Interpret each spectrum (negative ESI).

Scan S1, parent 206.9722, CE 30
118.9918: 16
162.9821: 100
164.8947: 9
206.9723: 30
Likely inorganic or metal-containing ion. (p = 0.80). Elutes at 15.1 min.

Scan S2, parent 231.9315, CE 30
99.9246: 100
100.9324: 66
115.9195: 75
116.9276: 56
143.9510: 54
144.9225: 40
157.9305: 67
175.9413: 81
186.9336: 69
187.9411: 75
Likely inorganic or metal-containing ion. (p = 0.80). Elutes at 15.1 min.

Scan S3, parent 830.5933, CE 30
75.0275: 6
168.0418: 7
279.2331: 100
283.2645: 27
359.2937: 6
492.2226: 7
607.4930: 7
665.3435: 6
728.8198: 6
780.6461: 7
Likely the lipid PC 36:2 (C44H84NO8P, [M+HCOO]-). (p = 0.77). Elutes at 15.1 min.
Annotated peaks: 279.2331: C18H31O2-; 283.2645: C18H35O2-; 359.2937: C24H39O2-; 607.4930: C37H67O6-

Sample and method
Instrument: Thermo Q Exactive HF-X Orbitrap
Preparation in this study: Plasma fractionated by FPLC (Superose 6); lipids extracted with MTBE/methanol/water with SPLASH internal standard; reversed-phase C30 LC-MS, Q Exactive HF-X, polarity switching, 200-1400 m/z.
Method: reversed phase C30, polarity switching
Run type: pooled QC
Sample: sample source: Plasma VLDL Fraction; sec fraction: QC Pool; material: Blood (plasma)
Data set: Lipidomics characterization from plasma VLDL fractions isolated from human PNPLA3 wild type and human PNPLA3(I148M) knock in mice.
